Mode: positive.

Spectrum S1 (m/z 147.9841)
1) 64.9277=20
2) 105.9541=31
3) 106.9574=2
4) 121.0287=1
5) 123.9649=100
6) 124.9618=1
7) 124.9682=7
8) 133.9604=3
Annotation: Reads as inorganic or metal-containing ion. Eluted at 4.9 min.

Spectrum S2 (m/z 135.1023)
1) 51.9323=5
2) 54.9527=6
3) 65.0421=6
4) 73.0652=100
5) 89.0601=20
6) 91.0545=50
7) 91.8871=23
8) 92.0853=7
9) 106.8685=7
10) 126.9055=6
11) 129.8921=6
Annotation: Tentatively 2-(2-Ethoxyethoxy)ethanol, CCOCCOCCO or a related isomer (C6H14O3, [M+H]+). Eluted at 6.0 min.
Chance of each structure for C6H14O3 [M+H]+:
2-(2-Ethoxyethoxy)ethanol, CCOCCOCCO 0.46
not listed 0.54
Peak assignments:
89.0601: C4H9O2+
73.0652: C4H9O+

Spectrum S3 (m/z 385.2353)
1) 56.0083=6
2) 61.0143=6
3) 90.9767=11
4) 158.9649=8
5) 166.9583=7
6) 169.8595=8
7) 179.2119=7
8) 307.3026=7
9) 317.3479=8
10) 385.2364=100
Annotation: Ion formula probably C22H34NaO4+. This scan alone may not settle the call. Eluted at 7.1 min.

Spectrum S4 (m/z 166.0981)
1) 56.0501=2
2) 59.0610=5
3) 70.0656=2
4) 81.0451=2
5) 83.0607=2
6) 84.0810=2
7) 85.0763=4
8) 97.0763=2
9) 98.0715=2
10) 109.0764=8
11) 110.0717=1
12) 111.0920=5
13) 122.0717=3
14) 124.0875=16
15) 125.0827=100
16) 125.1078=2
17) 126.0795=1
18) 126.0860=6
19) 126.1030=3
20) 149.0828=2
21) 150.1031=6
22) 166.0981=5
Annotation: Ion formula probably C8H12N3O+. This scan alone may not settle the call. Eluted at 7.2 min.

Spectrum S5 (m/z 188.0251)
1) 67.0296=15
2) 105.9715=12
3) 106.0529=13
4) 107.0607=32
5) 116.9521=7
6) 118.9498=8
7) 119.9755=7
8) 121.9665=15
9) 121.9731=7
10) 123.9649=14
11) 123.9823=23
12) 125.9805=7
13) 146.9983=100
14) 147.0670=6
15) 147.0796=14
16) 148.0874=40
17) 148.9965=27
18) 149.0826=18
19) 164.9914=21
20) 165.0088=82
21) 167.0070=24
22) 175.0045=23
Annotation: Reads as iron adduct ion (FeC5H12N2O2+). Eluted at 8.2 min.

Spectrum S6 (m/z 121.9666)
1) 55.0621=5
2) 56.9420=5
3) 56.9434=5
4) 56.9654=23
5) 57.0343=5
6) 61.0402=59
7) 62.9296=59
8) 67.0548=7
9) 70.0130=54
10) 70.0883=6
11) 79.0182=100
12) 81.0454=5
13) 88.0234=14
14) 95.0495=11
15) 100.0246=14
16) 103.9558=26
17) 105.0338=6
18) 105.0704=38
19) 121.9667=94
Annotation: Losses from the precursor: H2O to 103.9558. Eluted at 8.9 min.

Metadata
Mass spectrometer: Q Exactive
Study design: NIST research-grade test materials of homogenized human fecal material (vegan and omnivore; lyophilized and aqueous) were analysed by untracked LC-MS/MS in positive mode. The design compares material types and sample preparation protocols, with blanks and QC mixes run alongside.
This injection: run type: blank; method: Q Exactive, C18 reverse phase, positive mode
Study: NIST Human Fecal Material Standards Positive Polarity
